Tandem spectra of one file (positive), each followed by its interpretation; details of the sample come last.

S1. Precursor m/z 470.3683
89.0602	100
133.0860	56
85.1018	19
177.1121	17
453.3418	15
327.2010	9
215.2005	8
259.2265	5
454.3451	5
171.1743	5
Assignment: [M+NH4]+ of C23H48O8; best candidate, uncertain: CCCCCCCCCOCCOCCOCCOCCOCCOCCOCCO. Elutes at 304 s.
Possible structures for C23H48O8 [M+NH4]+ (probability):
  CCCCCCCCCOCCOCCOCCOCCOCCOCCOCCO, p=62%
  other, p=38%
Peak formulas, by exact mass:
  85.1018 C6H13+
  89.0602 C4H9O2+
  171.1743 C11H23O+
  215.2005 C13H27O2+
  327.2010 C14H31O8+
  453.3418 C23H49O8+ (NH3 lost)

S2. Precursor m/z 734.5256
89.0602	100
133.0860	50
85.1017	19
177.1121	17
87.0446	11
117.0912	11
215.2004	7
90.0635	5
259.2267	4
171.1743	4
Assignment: Tentatively CCCCCCCCCOCCOCCOCCOCCOCCOCCOCCOCCOCCOCCOCCOCCOCCO or a related isomer (C35H72O14, [M+NH4]+). Elutes at 304 s.
Possible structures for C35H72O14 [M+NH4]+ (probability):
  CCCCCCCCCOCCOCCOCCOCCOCCOCCOCCOCCOCCOCCOCCOCCOCCO, p=40%
  other, p=60%
Peak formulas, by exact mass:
  85.1017 C6H13+
  87.0446 C4H7O2+
  89.0602 C4H9O2+
  117.0912 C6H13O2+
  171.1743 C11H23O+
  215.2004 C13H27O2+
  259.2267 C15H31O3+

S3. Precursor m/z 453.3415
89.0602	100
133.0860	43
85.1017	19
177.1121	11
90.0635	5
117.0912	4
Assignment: [M+H]+ of C23H48O8; best candidate, uncertain: CCCCCCCCCOCCOCCOCCOCCOCCOCCOCCO. Elutes at 304 s.
Possible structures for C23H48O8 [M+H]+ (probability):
  CCCCCCCCCOCCOCCOCCOCCOCCOCCOCCO, p=52%
  CC(C)CCCCCCOCCOCCOCCOCCOCCOCCOCCO (in silico), p=3%
  other, p=45%
Peak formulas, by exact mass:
  85.1017 C6H13+
  89.0602 C4H9O2+
  117.0912 C6H13O2+

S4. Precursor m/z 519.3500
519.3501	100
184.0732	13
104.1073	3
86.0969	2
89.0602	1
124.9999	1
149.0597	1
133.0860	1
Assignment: By mass alone: 104.1073 C5H14NO+, 89.0602 C4H9O2+, 86.0969 C5H12N+. Elutes at 304 s.

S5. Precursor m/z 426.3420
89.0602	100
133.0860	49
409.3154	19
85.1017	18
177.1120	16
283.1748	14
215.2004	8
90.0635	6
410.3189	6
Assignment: [M+NH4]+ of C21H44O7; best candidate, uncertain: CCCCCCCCCOCCOCCOCCOCCOCCOCCO. Elutes at 304 s.
Possible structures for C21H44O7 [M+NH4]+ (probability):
  CCCCCCCCCOCCOCCOCCOCCOCCOCCO, p=66%
  other, p=34%
Peak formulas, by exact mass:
  85.1017 C6H13+
  89.0602 C4H9O2+
  215.2004 C13H27O2+
  283.1748 C12H27O7+
  409.3154 C21H45O7+ (NH3 lost)

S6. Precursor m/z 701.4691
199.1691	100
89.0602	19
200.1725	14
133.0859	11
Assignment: [M+H]+ of C34H68O14, probably CCCCCCCCCC(=O)OCCOCCOCCOCCOCCOCCOCCOCCOCCOCCOCCOCCO. Elutes at 305 s.
Possible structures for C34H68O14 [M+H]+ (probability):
  CCCCCCCCCC(=O)OCCOCCOCCOCCOCCOCCOCCOCCOCCOCCOCCOCCO, p=75%
  other, p=25%
Peak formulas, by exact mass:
  89.0602 C4H9O2+ (piece *CCOCCO)
  199.1691 C12H23O2+ (piece *CCOC(=O)CCCCCCCCC)

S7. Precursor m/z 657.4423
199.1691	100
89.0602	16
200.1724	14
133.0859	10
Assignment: [M+H]+ of C32H64O13, probably CCCCCCCCCC(=O)OCCOCCOCCOCCOCCOCCOCCOCCOCCOCCOCCO. Elutes at 306 s.
Possible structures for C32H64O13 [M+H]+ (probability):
  CCCCCCCCCC(=O)OCCOCCOCCOCCOCCOCCOCCOCCOCCOCCOCCO, p=73%
  other, p=27%
Peak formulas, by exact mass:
  89.0602 C4H9O2+ (piece *CCOCCO)
  199.1691 C12H23O2+ (piece *CCOC(=O)CCCCCCCCC)

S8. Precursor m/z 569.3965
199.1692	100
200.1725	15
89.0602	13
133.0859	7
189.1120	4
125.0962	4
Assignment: Candidate ion formulas, none certain: C32H58O6P+ 0.54. Top candidate: [M+H]+ of C32H57O6P. If C32H58O6P+: fragment formulas: 199.1692 C12H23O2+, 125.0962 C8H13O+. Elutes at 306 s.

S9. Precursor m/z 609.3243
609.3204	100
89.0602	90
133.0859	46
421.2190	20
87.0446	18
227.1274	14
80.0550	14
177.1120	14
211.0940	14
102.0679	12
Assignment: By mass alone: 89.0602 C4H9O2+, 87.0446 C4H7O2+. Candidate ion formulas, none certain: C30H50NaO11+ 0.14. Elutes at 307 s.

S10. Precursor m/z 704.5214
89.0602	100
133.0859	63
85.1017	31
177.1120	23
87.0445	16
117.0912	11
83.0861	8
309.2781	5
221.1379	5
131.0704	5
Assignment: Candidate ion formulas, none certain: C38H75NO8P+ 0.84. Top candidate: [M+H]+ of C38H74NO8P. If C38H75NO8P+: peaks explained: 309.2781 C20H37O2+, 131.0704 C6H11O3+, 117.0912 C6H13O2+, 87.0445 C4H7O2+, 85.1017 C6H13+, 83.0861 C6H11+. Elutes at 307 s.

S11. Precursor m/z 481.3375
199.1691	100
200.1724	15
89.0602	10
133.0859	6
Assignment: Tentative composition C24H49O9+. This scan alone may not settle the call. Elutes at 307 s.
Possible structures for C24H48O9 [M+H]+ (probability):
  CCCCCCCCCC(=O)OCCOCCOCCOCCOCCOCCOCCO, p=18%
  other, p=82%
Peak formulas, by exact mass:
  89.0602 C4H9O2+
  199.1691 C12H23O2+

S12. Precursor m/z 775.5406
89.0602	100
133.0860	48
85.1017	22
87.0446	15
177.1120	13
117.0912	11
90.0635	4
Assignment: Tentative composition C38H79O15+. Elutes at 310 s.
Peak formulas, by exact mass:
  85.1017 C6H13+
  87.0446 C4H7O2+
  89.0602 C4H9O2+
  117.0912 C6H13O2+

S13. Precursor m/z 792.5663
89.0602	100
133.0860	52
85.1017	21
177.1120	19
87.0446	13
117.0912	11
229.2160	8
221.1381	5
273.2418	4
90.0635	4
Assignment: Tentatively CCCCCCCCCCOCCOCCOCCOCCOCCOCCOCCOCCOCCOCCOCCOCCOCCOCCO or a related isomer (C38H78O15, [M+NH4]+). Elutes at 311 s.
Possible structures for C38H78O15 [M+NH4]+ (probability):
  CCCCCCCCCCOCCOCCOCCOCCOCCOCCOCCOCCOCCOCCOCCOCCOCCOCCO, p=69%
  other, p=31%
Peak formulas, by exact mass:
  85.1017 C6H13+
  87.0446 C4H7O2+
  89.0602 C4H9O2+
  117.0912 C6H13O2+
  221.1381 C10H21O5+
  229.2160 C14H29O2+
  273.2418 C16H33O3+

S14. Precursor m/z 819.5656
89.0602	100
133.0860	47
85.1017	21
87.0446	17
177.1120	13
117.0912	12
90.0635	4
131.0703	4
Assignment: Tentative composition C40H83O16+. Elutes at 311 s.
Peak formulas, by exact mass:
  85.1017 C6H13+
  87.0446 C4H7O2+
  89.0602 C4H9O2+
  117.0912 C6H13O2+
  131.0703 C6H11O3+

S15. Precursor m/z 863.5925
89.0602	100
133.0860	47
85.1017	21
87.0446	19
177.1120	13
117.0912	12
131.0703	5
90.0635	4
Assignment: Tentative composition C42H87O17+. This ion alone may not settle the call. Elutes at 312 s.
Peak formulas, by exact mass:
  85.1017 C6H13+
  87.0446 C4H7O2+
  89.0602 C4H9O2+
  117.0912 C6H13O2+
  131.0703 C6H11O3+

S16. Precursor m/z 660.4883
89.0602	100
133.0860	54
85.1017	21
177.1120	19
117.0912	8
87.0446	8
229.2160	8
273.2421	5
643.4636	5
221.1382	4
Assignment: Tentatively CCCCCCCCCCOCCOCCOCCOCCOCCOCCOCCOCCOCCOCCOCCO or a related isomer (C32H66O12, [M+NH4]+). Elutes at 312 s.
Possible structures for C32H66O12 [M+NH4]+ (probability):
  CCCCCCCCCCOCCOCCOCCOCCOCCOCCOCCOCCOCCOCCOCCO, p=58%
  other, p=42%
Peak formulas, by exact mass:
  85.1017 C6H13+
  87.0446 C4H7O2+
  89.0602 C4H9O2+
  117.0912 C6H13O2+
  221.1382 C10H21O5+
  229.2160 C14H29O2+
  273.2421 C16H33O3+
  643.4636 C32H67O12+ (NH3 lost)

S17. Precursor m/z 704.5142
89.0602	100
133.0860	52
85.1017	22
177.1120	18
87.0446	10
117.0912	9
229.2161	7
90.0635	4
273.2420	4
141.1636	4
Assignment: Tentatively CCCCCCCCCCOCCOCCOCCOCCOCCOCCOCCOCCOCCOCCOCCOCCO or a related isomer (C34H70O13, [M+NH4]+). Elutes at 312 s.
Possible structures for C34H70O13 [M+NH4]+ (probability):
  CCCCCCCCCCOCCOCCOCCOCCOCCOCCOCCOCCOCCOCCOCCOCCO, p=54%
  other, p=46%
Peak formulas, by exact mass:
  85.1017 C6H13+
  87.0446 C4H7O2+
  89.0602 C4H9O2+
  117.0912 C6H13O2+
  141.1636 C10H21+
  229.2161 C14H29O2+
  273.2420 C16H33O3+

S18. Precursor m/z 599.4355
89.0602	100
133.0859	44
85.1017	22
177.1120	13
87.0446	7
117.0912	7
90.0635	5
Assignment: Tentatively CCCCCCCCCCOCCOCCOCCOCCOCCOCCOCCOCCOCCOCCO or a related isomer (C30H62O11, [M+H]+). Elutes at 313 s.
Possible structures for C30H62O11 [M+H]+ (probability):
  CCCCCCCCCCOCCOCCOCCOCCOCCOCCOCCOCCOCCOCCO, p=59%
  CCCCCCC(CCC)OCCOCCOCCOCCOCCOCCOCCOCCOCCOCCO, p=3%
  other, p=38%
Peak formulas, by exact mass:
  85.1017 C6H13+
  87.0446 C4H7O2+
  89.0602 C4H9O2+
  117.0912 C6H13O2+

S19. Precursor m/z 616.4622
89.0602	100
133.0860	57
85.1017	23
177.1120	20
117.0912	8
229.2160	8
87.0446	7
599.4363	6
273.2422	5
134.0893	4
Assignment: Tentatively CCCCCCCCCCOCCOCCOCCOCCOCCOCCOCCOCCOCCOCCO or a related isomer (C30H62O11, [M+NH4]+). Likely class: Organooxygen compounds. Elutes at 313 s.
Possible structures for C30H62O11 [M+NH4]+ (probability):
  CCCCCCCCCCOCCOCCOCCOCCOCCOCCOCCOCCOCCOCCO, p=42%
  other, p=58%
Peak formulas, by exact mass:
  85.1017 C6H13+
  87.0446 C4H7O2+
  89.0602 C4H9O2+
  117.0912 C6H13O2+
  229.2160 C14H29O2+
  273.2422 C16H33O3+
  599.4363 C30H63O11+ (NH3 lost)

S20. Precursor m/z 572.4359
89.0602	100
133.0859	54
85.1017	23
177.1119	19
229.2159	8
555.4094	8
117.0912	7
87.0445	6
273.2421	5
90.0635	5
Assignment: Tentatively CCCCCCCCCCOCCOCCOCCOCCOCCOCCOCCOCCOCCO or a related isomer (C28H58O10, [M+NH4]+). Likely class: Organooxygen compounds. Elutes at 313 s.
Possible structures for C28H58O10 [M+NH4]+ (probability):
  CCCCCCCCCCOCCOCCOCCOCCOCCOCCOCCOCCOCCO, p=52%
  CC(C)CCCCCCCOCCOCCOCCOCCOCCOCCOCCOCCOCCO, p=4%
  other, p=44%
Peak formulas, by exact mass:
  85.1017 C6H13+
  87.0445 C4H7O2+
  89.0602 C4H9O2+
  117.0912 C6H13O2+
  229.2159 C14H29O2+
  273.2421 C16H33O3+
  555.4094 C28H59O10+ (NH3 lost)

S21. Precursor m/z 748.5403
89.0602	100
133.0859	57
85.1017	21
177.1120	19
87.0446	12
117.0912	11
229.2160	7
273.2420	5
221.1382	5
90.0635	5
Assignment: Tentatively CCCCCCCCCCOCCOCCOCCOCCOCCOCCOCCOCCOCCOCCOCCOCCOCCO or a related isomer (C36H74O14, [M+NH4]+). Likely class: Organooxygen compounds. Elutes at 314 s.
Possible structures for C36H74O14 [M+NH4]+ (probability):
  CCCCCCCCCCOCCOCCOCCOCCOCCOCCOCCOCCOCCOCCOCCOCCOCCO, p=58%
  other, p=42%
Peak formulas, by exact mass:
  85.1017 C6H13+
  87.0446 C4H7O2+
  89.0602 C4H9O2+
  117.0912 C6H13O2+
  221.1382 C10H21O5+
  229.2160 C14H29O2+
  273.2420 C16H33O3+

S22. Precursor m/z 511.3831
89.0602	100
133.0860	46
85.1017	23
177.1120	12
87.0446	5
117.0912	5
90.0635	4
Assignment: Tentatively CCCCCCCCCCOCCOCCOCCOCCOCCOCCOCCOCCO or a related isomer (C26H54O9, [M+H]+). Elutes at 314 s.
Possible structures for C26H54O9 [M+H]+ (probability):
  CCCCCCCCCCOCCOCCOCCOCCOCCOCCOCCOCCO, p=61%
  other, p=39%
Peak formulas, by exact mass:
  85.1017 C6H13+
  87.0446 C4H7O2+
  89.0602 C4H9O2+
  117.0912 C6H13O2+

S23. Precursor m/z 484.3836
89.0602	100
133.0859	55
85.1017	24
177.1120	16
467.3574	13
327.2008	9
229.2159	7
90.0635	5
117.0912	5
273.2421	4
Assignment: Tentatively CCCCCCCCCCOCCOCCOCCOCCOCCOCCOCCO or a related isomer (C24H50O8, [M+NH4]+). Elutes at 314 s.
Possible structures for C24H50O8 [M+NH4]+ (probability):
  CCCCCCCCCCOCCOCCOCCOCCOCCOCCOCCO, p=66%
  other, p=34%
Peak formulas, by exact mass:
  85.1017 C6H13+
  89.0602 C4H9O2+
  117.0912 C6H13O2+
  229.2159 C14H29O2+
  327.2008 C14H31O8+
  467.3574 C24H51O8+ (NH3 lost)

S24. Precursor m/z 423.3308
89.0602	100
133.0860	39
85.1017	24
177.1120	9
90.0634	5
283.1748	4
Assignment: Tentatively CCCCCCCCCCOCCOCCOCCOCCOCCOCCO or a related isomer (C22H46O7, [M+H]+). Elutes at 315 s.
Possible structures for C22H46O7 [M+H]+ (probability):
  CCCCCCCCCCOCCOCCOCCOCCOCCOCCO, p=63%
  CCCCCC(CCC)COCCOCCOCCOCCOCCOCCO, p=5%
  other, p=32%
Peak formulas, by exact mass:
  85.1017 C6H13+
  89.0602 C4H9O2+
  283.1748 C12H27O7+

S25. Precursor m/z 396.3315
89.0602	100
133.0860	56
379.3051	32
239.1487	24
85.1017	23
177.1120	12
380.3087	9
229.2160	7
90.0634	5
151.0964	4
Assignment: Tentatively 2-[2-[2-[2-(2-decoxyethoxy)ethoxy]ethoxy]ethoxy]ethanol, CCCCCCCCCCOCCOCCOCCOCCOCCO or a related isomer (C20H42O6, [M+NH4]+). Elutes at 316 s.
Possible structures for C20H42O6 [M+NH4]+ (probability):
  2-[2-[2-[2-(2-decoxyethoxy)ethoxy]ethoxy]ethoxy]ethanol, CCCCCCCCCCOCCOCCOCCOCCOCCO, p=51%
  CCCCC(C)CCCCOCCOCCOCCOCCOCCO, p=6%
  CCCCCCC(C)CCOCCOCCOCCOCCOCCO, p=5%
  CC(C)CCCCCCCOCCOCCOCCOCCOCCO, p=4%
  CCCCCC(C)CCCOCCOCCOCCOCCOCCO, p=4%
  other, p=30%
Peak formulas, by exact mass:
  85.1017 C6H13+
  89.0602 C4H9O2+
  151.0964 C6H15O4+
  239.1487 C10H23O6+
  379.3051 C20H43O6+ (NH3 lost)

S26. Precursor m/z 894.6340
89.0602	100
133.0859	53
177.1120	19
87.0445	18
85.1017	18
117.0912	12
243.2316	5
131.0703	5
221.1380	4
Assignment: Likely CCCCCCCCCCCOCCOCCOCCOCCOCCOCCOCCOCCOCCOCCOCCOCCOCCOCCOCCOCCO or a close isomer (C43H88O17, [M+NH4]+). Elutes at 318 s.
Possible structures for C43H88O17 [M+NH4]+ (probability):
  CCCCCCCCCCCOCCOCCOCCOCCOCCOCCOCCOCCOCCOCCOCCOCCOCCOCCOCCOCCO, p=70%
  other, p=30%
Peak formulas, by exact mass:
  85.1017 C6H13+
  87.0445 C4H7O2+
  89.0602 C4H9O2+
  117.0912 C6H13O2+
  131.0703 C6H11O3+
  221.1380 C10H21O5+
  243.2316 C15H31O2+

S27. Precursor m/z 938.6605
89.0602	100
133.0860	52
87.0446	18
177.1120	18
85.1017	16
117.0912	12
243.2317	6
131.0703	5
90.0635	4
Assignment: Tentatively CCCCCCCCCCCOCCOCCOCCOCCOCCOCCOCCOCCOCCOCCOCCOCCOCCOCCOCCOCCOCCO or a related isomer (C45H92O18, [M+NH4]+). Elutes at 318 s.
Possible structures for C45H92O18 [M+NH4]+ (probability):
  CCCCCCCCCCCOCCOCCOCCOCCOCCOCCOCCOCCOCCOCCOCCOCCOCCOCCOCCOCCOCCO, p=52%
  other, p=48%
Peak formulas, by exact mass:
  85.1017 C6H13+
  87.0446 C4H7O2+
  89.0602 C4H9O2+
  117.0912 C6H13O2+
  131.0703 C6H11O3+
  243.2317 C15H31O2+

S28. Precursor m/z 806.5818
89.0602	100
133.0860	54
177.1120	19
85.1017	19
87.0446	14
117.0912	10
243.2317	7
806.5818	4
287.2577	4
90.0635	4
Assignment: Ion C39H84NO15+, likely [M+NH4]+ of C39H80O15; structure open. Likely class: Organooxygen compounds. Elutes at 318 s.
Possible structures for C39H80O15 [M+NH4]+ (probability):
  CCCCCCCCCCCOCCOCCOCCOCCOCCOCCOCCOCCOCCOCCOCCOCCOCCOCCO, p=30%
  other, p=70%
Peak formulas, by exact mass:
  85.1017 C6H13+
  87.0446 C4H7O2+
  89.0602 C4H9O2+
  117.0912 C6H13O2+
  243.2317 C15H31O2+
  287.2577 C17H35O3+
  806.5818 C39H84NO15+ precursor

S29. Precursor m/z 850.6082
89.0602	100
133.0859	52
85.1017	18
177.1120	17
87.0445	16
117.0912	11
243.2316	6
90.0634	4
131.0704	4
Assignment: Tentatively CCCCCCCCCCCOCCOCCOCCOCCOCCOCCOCCOCCOCCOCCOCCOCCOCCOCCOCCO or a related isomer (C41H84O16, [M+NH4]+). Elutes at 318 s.
Possible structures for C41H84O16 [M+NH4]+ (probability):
  CCCCCCCCCCCOCCOCCOCCOCCOCCOCCOCCOCCOCCOCCOCCOCCOCCOCCOCCO, p=40%
  other, p=60%
Peak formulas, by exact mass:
  85.1017 C6H13+
  87.0445 C4H7O2+
  89.0602 C4H9O2+
  117.0912 C6H13O2+
  131.0704 C6H11O3+
  243.2316 C15H31O2+

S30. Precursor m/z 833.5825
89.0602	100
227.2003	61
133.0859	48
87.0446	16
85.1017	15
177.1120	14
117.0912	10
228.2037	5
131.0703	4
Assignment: Tentatively CCCCCCCCCCCOCCOCCOCCOCCOCCOCCOCCOCCOCCOCCOCCOCCOCCOCCOCCO or a related isomer (C41H84O16, [M+H]+). Likely class: Organooxygen compounds. Elutes at 318 s.
Possible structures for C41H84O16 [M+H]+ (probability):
  CCCCCCCCCCCOCCOCCOCCOCCOCCOCCOCCOCCOCCOCCOCCOCCOCCOCCOCCO, p=34%
  other, p=66%
Peak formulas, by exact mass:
  85.1017 C6H13+
  87.0446 C4H7O2+
  89.0602 C4H9O2+
  117.0912 C6H13O2+
  131.0703 C6H11O3+
  227.2003 C14H27O2+

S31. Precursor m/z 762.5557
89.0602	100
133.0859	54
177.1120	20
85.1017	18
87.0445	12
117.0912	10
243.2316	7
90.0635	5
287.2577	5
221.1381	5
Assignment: Tentative composition C37H80NO14+. Likely class: Organooxygen compounds. Elutes at 319 s.
Possible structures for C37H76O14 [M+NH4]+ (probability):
  CCCCCCCCCCOCC(C)OCCOCCOCCOCCOCCOCCOCCOCCOCCOCCOCCOCCO (in silico), p=12%
  CCCCCCCCCCCOCCOCCOCCOCCOCCOCCOCCOCCOCCOCCOCCOCCOCCO, p=3%
  other, p=85%
Peak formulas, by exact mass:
  85.1017 C6H13+
  87.0445 C4H7O2+
  89.0602 C4H9O2+
  117.0912 C6H13O2+
  221.1381 C10H21O5+
  243.2316 C15H31O2+
  287.2577 C17H35O3+

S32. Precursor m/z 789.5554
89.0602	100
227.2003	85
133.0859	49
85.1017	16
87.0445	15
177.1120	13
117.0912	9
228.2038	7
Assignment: Tentative composition C39H81O15+. Likely class: Organooxygen compounds. Elutes at 319 s.
Possible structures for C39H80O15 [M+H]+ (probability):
  CCCCCCCCCCCOCCOCCOCCOCCOCCOCCOCCOCCOCCOCCOCCOCCOCCOCCO, p=41%
  other, p=59%
Peak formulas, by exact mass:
  85.1017 C6H13+
  87.0445 C4H7O2+
  89.0602 C4H9O2+
  117.0912 C6H13O2+
  227.2003 C14H27O2+

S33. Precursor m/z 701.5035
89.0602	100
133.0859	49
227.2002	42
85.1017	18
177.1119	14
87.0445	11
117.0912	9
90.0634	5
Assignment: Tentative composition C35H73O13+. Elutes at 320 s.
Peak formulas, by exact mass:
  85.1017 C6H13+
  87.0445 C4H7O2+
  89.0602 C4H9O2+
  117.0912 C6H13O2+
  227.2002 C14H27O2+

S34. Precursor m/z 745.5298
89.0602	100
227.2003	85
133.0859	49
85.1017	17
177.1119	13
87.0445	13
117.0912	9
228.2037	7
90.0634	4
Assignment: Tentative composition C37H77O14+. Likely class: Organooxygen compounds. Elutes at 320 s.
Peak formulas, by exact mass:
  85.1017 C6H13+
  87.0445 C4H7O2+
  89.0602 C4H9O2+
  117.0912 C6H13O2+
  227.2003 C14H27O2+

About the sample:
Source: Homo sapiens
Mass spectrometer: Q Exactive
Preparation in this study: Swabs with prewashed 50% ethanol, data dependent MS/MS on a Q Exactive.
Material: skin or object surface swab
Extract: 50% ethanol swab
Project: MS Group 4 Person 4.1 through 4.4
MassIVE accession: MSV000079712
